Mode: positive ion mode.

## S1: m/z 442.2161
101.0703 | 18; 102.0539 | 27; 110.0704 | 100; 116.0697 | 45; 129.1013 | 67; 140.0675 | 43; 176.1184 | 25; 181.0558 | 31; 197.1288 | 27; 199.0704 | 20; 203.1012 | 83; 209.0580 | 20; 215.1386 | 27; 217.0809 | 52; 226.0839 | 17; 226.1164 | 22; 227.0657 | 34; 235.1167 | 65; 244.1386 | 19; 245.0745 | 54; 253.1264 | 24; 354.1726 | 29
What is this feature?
Fragments with one fitting formula: 116.0697 C5H10NO2+, 102.0539 C4H8NO2+, 101.0703 C4H9N2O+. RT 3.3 min.

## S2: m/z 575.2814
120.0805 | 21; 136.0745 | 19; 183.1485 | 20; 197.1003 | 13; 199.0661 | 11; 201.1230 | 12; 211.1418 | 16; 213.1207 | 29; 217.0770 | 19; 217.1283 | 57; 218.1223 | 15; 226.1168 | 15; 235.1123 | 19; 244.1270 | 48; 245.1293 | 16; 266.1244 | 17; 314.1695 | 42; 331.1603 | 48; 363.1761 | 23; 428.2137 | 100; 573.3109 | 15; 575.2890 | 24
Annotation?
C27H39N6O8+; most likely C27H38N6O8 as [M+H]+. No structure assigned. Confidence 0.73. RT 3.3 min.
Ranked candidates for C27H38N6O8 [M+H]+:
- NC(=O)CCC(NC(=O)C1CCCN1C(=O)C1CCCN1C(=O)C(N)Cc1ccccc1)C(=O)NC(CO)C(=O)O, p=0.17
- something else, p=0.83
Fragment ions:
- 331.1603: C13H23N4O6+
- 314.1695: C14H24N3O5+
- 244.1270: C10H18N3O4+
- 226.1168: C10H16N3O3+
- 218.1223: C7H16N5O3+
- 217.1283: C8H17N4O3+
- 201.1230: C9H17N2O3+
- 197.1003: C7H17O6+
- 183.1485: C10H19N2O+
- 136.0745: C8H10NO+
- 120.0805: C8H10N+

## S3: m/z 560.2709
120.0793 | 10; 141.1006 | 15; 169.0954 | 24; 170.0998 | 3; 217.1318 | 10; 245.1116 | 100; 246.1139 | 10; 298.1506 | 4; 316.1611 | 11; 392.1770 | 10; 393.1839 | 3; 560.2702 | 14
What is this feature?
[M+H]+ of C27H37N5O8; probably CC(N)C(=O)N1CCCC1C(=O)NC(Cc1ccccc1)C(=O)N1CCCC1C(=O)NC(CCC(=O)O)C(=O)O or a near isomer. Class: Polypeptides. Confidence 0.77. RT 3.3 min.
Ranked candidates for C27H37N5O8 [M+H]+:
- CC(N)C(=O)N1CCCC1C(=O)NC(Cc1ccccc1)C(=O)N1CCCC1C(=O)NC(CCC(=O)O)C(=O)O, p=0.77
- something else, p=0.23
Fragment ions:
- 560.2702: precursor
- 316.1611: C12H22N5O5+
- 245.1116: C10H17N2O5+
- 217.1318: C13H17N2O+
- 169.0954: C8H13N2O2+
- 141.1006: C7H13N2O+
- 120.0793: C8H10N+

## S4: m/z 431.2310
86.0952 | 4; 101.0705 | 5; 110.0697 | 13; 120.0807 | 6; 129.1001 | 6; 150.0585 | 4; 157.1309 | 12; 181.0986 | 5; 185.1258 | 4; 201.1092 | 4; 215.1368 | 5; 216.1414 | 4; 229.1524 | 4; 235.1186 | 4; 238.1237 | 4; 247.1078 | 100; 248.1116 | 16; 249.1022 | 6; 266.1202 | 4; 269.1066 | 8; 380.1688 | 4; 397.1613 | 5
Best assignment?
C19H35N4O5S+; most likely C19H34N4O5S as [M+H]+. No structure assigned. Class: Polypeptides. Confidence 0.89. RT 3.3 min.
Ranked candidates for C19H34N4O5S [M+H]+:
- CCC(C)C(NC(=O)C(C)N)C(=O)N1CCCC1C(=O)NC(CCSC)C(=O)O, p=0.18
- CSCCC(NC(=O)C1CCCN1C(=O)C(CC(C)C)NC(=O)C(C)N)C(=O)O, p=0.08
- something else, p=0.74
Fragment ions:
- 266.1202: C14H20NO2S+
- 247.1078: C10H19N2O3S+
- 235.1186: C11H15N4O2+
- 229.1524: C11H21N2O3+
- 215.1368: C10H19N2O3+
- 181.0986: C6H17N2O2S+
- 150.0585: C5H12NO2S+
- 120.0807: C8H10N+
- 110.0697: C5H8N3+
- 101.0705: C4H9N2O+
- 86.0952: C5H12N+

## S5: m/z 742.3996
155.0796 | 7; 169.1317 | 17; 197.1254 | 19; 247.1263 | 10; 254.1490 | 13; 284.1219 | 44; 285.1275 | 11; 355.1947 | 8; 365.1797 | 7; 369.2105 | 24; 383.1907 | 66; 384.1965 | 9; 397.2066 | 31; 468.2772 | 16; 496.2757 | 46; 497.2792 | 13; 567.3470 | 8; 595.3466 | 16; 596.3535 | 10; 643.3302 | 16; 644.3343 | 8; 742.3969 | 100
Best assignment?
[M+H]+ of C33H55N7O12; a weak lead is CCC(C)C(NC(=O)C(CCC(=O)O)NC(=O)CNC(=O)C1CCCN1C(=O)C(N)C(C)C)C(=O)NC(C(=O)NC(CCC(=O)O)C(=O)O)C(C)C or something close to it. Confidence 0.61. RT 3.3 min.
Ranked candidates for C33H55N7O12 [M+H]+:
- CCC(C)C(NC(=O)C(CCC(=O)O)NC(=O)CNC(=O)C1CCCN1C(=O)C(N)C(C)C)C(=O)NC(C(=O)NC(CCC(=O)O)C(=O)O)C(C)C, p=0.61
- CC(C)CC(NC(=O)C(CCC(=O)O)NC(=O)CNC(=O)C1CCCN1C(=O)C(N)C(C)C)C(=O)NC(C(=O)NC(CCC(=O)O)C(=O)O)C(C)C (in silico), p=0.03
- something else, p=0.36
Fragment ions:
- 742.3969: precursor
- 643.3302: C28H47N6O11+
- 254.1490: C12H20N3O3+
- 169.1317: C9H17N2O+

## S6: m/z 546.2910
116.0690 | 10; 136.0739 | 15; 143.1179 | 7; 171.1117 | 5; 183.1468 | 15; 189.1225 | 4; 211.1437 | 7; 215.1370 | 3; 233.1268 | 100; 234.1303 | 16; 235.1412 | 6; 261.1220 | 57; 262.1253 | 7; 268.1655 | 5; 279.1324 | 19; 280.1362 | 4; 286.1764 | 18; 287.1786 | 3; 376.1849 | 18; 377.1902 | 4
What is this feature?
[M+H]+ of C27H39N5O7; a weak lead is CC(N)C(=O)NC(C(=O)N1CCCC1C(=O)NC(Cc1ccc(O)cc1)C(=O)N1CCCC1C(=O)O)C(C)C or something close to it. Class: Polypeptides. Confidence 0.62. RT 3.4 min.
Ranked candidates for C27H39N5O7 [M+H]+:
- CC(N)C(=O)NC(C(=O)N1CCCC1C(=O)NC(Cc1ccc(O)cc1)C(=O)N1CCCC1C(=O)O)C(C)C, p=0.62
- something else, p=0.38
Fragment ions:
- 376.1849: C19H26N3O5+
- 279.1324: C14H19N2O4+
- 261.1220: C14H17N2O3+
- 233.1268: C13H17N2O2+
- 211.1437: C11H19N2O2+
- 171.1117: C8H15N2O2+
- 143.1179: C7H15N2O+

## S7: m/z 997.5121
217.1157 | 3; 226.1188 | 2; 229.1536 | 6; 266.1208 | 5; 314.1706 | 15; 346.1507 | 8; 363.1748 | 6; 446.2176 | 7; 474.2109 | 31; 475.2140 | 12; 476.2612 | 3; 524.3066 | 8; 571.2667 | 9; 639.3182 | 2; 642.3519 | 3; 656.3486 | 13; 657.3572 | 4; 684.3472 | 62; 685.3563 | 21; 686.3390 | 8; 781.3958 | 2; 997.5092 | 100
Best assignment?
C46H69N12O13+; most likely C46H68N12O13 as [M+H]+. No structure assigned. Confidence 0.71. RT 3.4 min.
Ranked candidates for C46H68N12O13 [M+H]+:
- CC(C)CC(NC(=O)C1CCCN1C(=O)C(CCC(N)=O)NC(=O)C(Cc1cnc[nH]1)NC(=O)C1CCCN1C(=O)C1CCC(=O)N1)C(=O)N1CCCC1C(=O)N1CCCC1C(=O)NC(C(=O)O)C(C)O (in silico), p=0.08
- CCC(C)C(NC(=O)C1CCCN1C(=O)C(CCC(N)=O)NC(=O)C(Cc1cnc[nH]1)NC(=O)C1CCCN1C(=O)C1CCC(=O)N1)C(=O)N1CCCC1C(=O)N1CCCC1C(=O)NC(C(=O)O)C(C)O (in silico), p=0.03
- something else, p=0.89
Fragment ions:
- 997.5092: precursor
- 229.1536: C11H21N2O3+

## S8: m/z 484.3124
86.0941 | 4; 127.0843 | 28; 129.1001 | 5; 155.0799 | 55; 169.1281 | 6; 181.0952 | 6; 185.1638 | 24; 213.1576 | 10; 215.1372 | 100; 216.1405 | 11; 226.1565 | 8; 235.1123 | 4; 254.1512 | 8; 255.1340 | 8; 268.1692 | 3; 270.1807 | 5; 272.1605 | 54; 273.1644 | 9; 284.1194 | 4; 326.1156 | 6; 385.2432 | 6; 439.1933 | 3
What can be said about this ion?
[M+H]+ of C23H41N5O6; a weak lead is CC(C)CC(NC(=O)C(N)C(C)C)C(=O)NCC(=O)N1CCCC1C(=O)NC(C(=O)O)C(C)C or something close to it. Class: Polypeptides. Confidence 0.51. RT 3.4 min.
Ranked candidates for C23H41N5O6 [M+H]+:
- CC(C)CC(NC(=O)C(N)C(C)C)C(=O)NCC(=O)N1CCCC1C(=O)NC(C(=O)O)C(C)C, p=0.20
- CCC(C)C(NC(=O)C(N)C(C)C)C(=O)NCC(=O)N1CCCC1C(=O)NC(C(=O)O)C(C)C (in silico), p=0.04
- CCC(C)C(N)C(=O)NC(C(=O)NCC(=O)N1CCCC1C(=O)NC(C(=O)O)C(C)C)C(C)C (in silico), p=0.03
- something else, p=0.73
Fragment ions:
- 385.2432: C18H33N4O5+
- 270.1807: C13H24N3O3+
- 255.1340: C12H19N2O4+
- 226.1565: C16H20N+
- 215.1372: C10H19N2O3+
- 213.1576: C11H21N2O2+
- 185.1638: C10H21N2O+
- 181.0952: C9H13N2O2+
- 155.0799: C7H11N2O2+

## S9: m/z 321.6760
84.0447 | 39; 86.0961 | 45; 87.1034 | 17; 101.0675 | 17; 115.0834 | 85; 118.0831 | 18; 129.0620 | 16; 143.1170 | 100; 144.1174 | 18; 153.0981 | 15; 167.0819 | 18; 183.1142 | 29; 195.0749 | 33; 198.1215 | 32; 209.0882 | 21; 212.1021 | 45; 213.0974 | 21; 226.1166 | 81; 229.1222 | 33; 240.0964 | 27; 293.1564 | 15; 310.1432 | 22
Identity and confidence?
Fragments with one fitting formula: 86.0961 C5H12N+, 84.0447 C4H6NO+. Possible markers: 86.0961 (leucine or isoleucine immonium), 84.0447 (glutamate or glutamine fragment). RT 3.4 min.

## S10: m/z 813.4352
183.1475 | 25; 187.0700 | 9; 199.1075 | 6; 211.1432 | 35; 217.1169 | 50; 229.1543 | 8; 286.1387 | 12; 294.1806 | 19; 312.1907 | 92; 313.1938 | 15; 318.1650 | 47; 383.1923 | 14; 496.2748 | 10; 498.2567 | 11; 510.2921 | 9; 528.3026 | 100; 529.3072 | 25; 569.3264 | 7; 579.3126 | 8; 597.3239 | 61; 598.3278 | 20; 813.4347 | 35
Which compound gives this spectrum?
C36H61N8O13+; most likely C36H60N8O13 as [M+H]+. No structure assigned. Confidence 0.81. RT 3.4 min.
Fragment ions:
- 813.4347: precursor
- 294.1806: C15H24N3O3+
- 229.1543: C11H21N2O3+
- 211.1432: C11H19N2O2+
- 199.1075: C9H15N2O3+
- 187.0700: C7H11N2O4+
- 183.1475: C10H19N2O+

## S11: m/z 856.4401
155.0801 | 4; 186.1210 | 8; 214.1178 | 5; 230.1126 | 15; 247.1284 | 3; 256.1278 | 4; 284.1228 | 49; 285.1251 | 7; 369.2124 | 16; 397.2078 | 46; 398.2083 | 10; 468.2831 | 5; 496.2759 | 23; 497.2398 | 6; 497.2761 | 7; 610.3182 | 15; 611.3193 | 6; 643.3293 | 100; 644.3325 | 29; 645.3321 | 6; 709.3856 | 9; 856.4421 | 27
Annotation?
C37H62N9O14+; most likely C37H61N9O14 as [M+H]+. No structure assigned. Confidence 0.85. RT 3.5 min.
Ranked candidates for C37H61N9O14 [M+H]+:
- CCC(C)C(NC(=O)C(CCC(=O)O)NC(=O)CNC(=O)C1CCCN1C(=O)C(NC(=O)C(N)CC(N)=O)C(C)C)C(=O)NC(C(=O)NC(CCC(=O)O)C(=O)O)C(C)C (in silico), p=0.07
- CC(C)CC(NC(=O)C(CCC(=O)O)NC(=O)CNC(=O)C1CCCN1C(=O)C(NC(=O)C(N)CC(N)=O)C(C)C)C(=O)NC(C(=O)NC(CCC(=O)O)C(=O)O)C(C)C (in silico), p=0.04
- something else, p=0.89
Fragment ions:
- 856.4421: precursor
- 214.1178: C9H16N3O3+
- 155.0801: C7H11N2O2+

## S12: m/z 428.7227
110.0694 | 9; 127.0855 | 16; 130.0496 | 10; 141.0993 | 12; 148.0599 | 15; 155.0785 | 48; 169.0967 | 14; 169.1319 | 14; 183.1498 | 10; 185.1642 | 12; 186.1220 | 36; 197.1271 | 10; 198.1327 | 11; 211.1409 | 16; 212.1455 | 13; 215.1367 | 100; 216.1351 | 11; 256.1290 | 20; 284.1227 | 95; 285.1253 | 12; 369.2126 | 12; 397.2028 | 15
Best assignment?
Fragments with one fitting formula: 130.0496 C5H8NO3+. RT 3.5 min.

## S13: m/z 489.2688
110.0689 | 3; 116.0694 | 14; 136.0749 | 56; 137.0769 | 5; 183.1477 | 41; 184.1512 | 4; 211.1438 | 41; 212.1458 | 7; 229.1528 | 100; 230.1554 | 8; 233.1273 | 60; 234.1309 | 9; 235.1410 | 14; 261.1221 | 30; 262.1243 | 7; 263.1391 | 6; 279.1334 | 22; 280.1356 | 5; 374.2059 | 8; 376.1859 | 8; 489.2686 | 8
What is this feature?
[M+H]+ of C25H36N4O6; a weak lead is CC(C)CC(N)C(=O)N1CCCC1C(=O)NC(Cc1ccc(O)cc1)C(=O)N1CCCC1C(=O)O or something close to it. Confidence 0.52. RT 3.6 min.
Ranked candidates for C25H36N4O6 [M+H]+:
- CC(C)CC(N)C(=O)N1CCCC1C(=O)NC(Cc1ccc(O)cc1)C(=O)N1CCCC1C(=O)O, p=0.11
- something else, p=0.89
Fragment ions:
- 489.2686: precursor
- 374.2059: C20H28N3O4+
- 279.1334: C14H19N2O4+
- 263.1391: C14H19N2O3+
- 261.1221: C14H17N2O3+
- 233.1273: C13H17N2O2+
- 229.1528: C11H21N2O3+
- 211.1438: C11H19N2O2+
- 183.1477: C10H19N2O+
- 136.0749: C8H10NO+
- 116.0694: C5H10NO2+

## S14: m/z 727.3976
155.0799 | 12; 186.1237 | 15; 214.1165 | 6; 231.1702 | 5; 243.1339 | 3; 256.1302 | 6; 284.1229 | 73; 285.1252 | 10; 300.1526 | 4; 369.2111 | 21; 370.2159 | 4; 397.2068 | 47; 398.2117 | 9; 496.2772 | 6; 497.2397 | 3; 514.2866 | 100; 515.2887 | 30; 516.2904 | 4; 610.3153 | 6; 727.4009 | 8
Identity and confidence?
Best ion formula, uncertain: C32H55N8O11+. Confidence 0.88. RT 3.6 min.
Fragment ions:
- 727.4009: precursor
- 496.2772: C23H38N5O7+
- 231.1702: C11H23N2O3+
- 214.1165: C9H16N3O3+
- 186.1237: C8H16N3O2+
- 155.0799: C7H11N2O2+

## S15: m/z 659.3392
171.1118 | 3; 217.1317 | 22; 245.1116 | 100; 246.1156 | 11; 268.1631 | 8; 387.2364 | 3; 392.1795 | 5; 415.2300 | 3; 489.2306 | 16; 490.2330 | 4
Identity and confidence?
[M+H]+ of C32H46N6O9; probably CC(NC(=O)C(N)C(C)C)C(=O)N1CCCC1C(=O)NC(Cc1ccccc1)C(=O)N1CCCC1C(=O)NC(CCC(=O)O)C(=O)O or a near isomer. Class: Carboxylic acids and derivatives. Confidence 0.80. RT 3.7 min.
Ranked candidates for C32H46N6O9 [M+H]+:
- CC(NC(=O)C(N)C(C)C)C(=O)N1CCCC1C(=O)NC(Cc1ccccc1)C(=O)N1CCCC1C(=O)NC(CCC(=O)O)C(=O)O, p=0.80
- something else, p=0.20
Fragment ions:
- 392.1795: C19H26N3O6+
- 268.1631: C13H22N3O3+
- 217.1317: C13H17N2O+

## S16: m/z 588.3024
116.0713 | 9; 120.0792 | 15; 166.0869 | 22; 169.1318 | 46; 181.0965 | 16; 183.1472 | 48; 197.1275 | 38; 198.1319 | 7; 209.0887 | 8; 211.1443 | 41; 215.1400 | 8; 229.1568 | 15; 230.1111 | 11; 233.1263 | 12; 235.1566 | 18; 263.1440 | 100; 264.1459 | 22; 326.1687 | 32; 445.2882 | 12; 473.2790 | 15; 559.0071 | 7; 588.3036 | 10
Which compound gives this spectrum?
[M+H]+ of C29H41N5O8; a weak lead is CC(C)C(NC(=O)C1CCCN1)C(=O)NC(CCC(=O)O)C(=O)N1CCCC1C(=O)NC(Cc1ccccc1)C(=O)O or something close to it. Confidence 0.50. RT 3.8 min.
Ranked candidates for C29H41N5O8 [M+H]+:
- CC(C)C(NC(=O)C1CCCN1)C(=O)NC(CCC(=O)O)C(=O)N1CCCC1C(=O)NC(Cc1ccccc1)C(=O)O, p=0.12
- something else, p=0.88
Fragment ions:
- 588.3036: precursor
- 326.1687: C15H24N3O5+
- 263.1440: C19H19O+
- 233.1263: C13H17N2O2+
- 230.1111: C9H16N3O4+
- 229.1568: C16H21O+
- 211.1443: C11H19N2O2+
- 197.1275: C10H17N2O2+
- 183.1472: C10H19N2O+
- 181.0965: C9H13N2O2+
- 169.1318: C9H17N2O+
- 166.0869: C9H12NO2+
- 120.0792: C8H10N+
- 116.0713: C5H10NO2+

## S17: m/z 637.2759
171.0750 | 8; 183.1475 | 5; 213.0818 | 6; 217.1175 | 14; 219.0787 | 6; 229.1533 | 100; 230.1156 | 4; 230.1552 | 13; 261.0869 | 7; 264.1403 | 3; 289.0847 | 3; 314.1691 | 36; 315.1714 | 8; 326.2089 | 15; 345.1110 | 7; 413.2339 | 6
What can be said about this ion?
Best ion formula, uncertain: C26H45N4O12S+. Confidence 0.54. RT 3.8 min.
Fragment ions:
- 229.1533: C11H21N2O3+
- 217.1175: C9H17N2O4+
- 213.0818: C4H13N4O6+
- 183.1475: C10H19N2O+
- 171.0750: C7H11N2O3+

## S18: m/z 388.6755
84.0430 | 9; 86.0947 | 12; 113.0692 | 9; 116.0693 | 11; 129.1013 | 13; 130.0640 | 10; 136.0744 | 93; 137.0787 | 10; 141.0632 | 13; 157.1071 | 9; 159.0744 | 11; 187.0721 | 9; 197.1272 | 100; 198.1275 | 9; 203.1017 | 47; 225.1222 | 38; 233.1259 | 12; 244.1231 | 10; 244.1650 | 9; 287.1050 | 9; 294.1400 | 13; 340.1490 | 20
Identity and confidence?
Fragments with one fitting formula: 116.0693 C5H10NO2+, 86.0947 C5H12N+. RT 3.8 min.

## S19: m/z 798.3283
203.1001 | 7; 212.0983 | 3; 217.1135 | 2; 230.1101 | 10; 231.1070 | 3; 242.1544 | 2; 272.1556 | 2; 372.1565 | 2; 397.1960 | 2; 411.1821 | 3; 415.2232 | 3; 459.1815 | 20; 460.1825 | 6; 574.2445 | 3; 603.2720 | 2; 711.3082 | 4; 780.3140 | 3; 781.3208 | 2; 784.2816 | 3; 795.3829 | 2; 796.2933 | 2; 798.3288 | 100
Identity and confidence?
C35H49N7NaO13+; most likely C35H49N7O13 as [M+Na]+. No structure assigned. This ion alone may not settle the call. Confidence 0.88. RT 3.8 min.
Fragment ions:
- 798.3288: precursor
- 780.3140: C35H47N7NaO12+

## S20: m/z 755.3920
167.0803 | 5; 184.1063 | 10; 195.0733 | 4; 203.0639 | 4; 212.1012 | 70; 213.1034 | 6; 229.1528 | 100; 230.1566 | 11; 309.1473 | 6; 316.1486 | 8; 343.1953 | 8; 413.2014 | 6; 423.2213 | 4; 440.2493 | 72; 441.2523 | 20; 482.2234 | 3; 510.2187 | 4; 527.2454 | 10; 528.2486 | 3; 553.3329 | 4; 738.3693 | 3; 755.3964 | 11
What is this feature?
C33H55N8O12+; most likely C33H54N8O12 as [M+H]+. No structure assigned. Confidence 0.86. RT 3.8 min.
Fragment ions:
- 755.3964: precursor
- 309.1473: C20H21O3+
- 212.1012: C9H14N3O3+
- 184.1063: C8H14N3O2+
- 167.0803: C8H11N2O2+

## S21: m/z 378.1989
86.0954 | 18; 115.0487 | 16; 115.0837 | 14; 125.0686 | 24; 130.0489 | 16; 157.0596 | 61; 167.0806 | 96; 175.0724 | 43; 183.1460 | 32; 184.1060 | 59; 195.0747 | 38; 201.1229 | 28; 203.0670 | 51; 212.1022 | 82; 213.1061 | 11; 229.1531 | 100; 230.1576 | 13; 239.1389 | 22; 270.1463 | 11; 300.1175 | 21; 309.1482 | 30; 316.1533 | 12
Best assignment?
Likely magnesium adduct ion: MgC18H30N2O5+. Confidence 0.60. RT 3.8 min.

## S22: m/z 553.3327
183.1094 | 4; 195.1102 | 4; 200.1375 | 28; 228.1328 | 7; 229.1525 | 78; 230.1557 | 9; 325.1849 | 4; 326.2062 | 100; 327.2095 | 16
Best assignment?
[M+H]+ of C26H44N6O7; a weak lead is CCC(C)C(NC(=O)C(N)CC(N)=O)C(=O)N1CCCC1C(=O)N1CCCC1C(=O)NC(CC(C)C)C(=O)O or something close to it. Class: Polypeptides. Confidence 0.52. RT 3.8 min.
Ranked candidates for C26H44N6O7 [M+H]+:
- CCC(C)C(NC(=O)C(N)CC(N)=O)C(=O)N1CCCC1C(=O)N1CCCC1C(=O)NC(CC(C)C)C(=O)O, p=0.30
- CCC(C)C(NC(=O)C1CCCN1C(=O)C1CCCN1C(=O)C(NC(=O)C(N)CC(N)=O)C(C)CC)C(=O)O (in silico), p=0.10
- something else, p=0.60
Fragment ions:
- 326.2062: C16H28N3O4+
- 229.1525: C11H21N2O3+
- 228.1328: C10H18N3O3+
- 200.1375: C9H18N3O2+

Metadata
Organism: Staphylococcus aureus
Acquired on: impact
Study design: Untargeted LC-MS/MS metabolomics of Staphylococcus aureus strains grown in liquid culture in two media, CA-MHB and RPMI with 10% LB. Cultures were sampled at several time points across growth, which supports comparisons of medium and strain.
Sample metadata: medium: RPMI + 10% LB; method: positive polarity, MS2; time: 1.50 h; strain: D712
Study: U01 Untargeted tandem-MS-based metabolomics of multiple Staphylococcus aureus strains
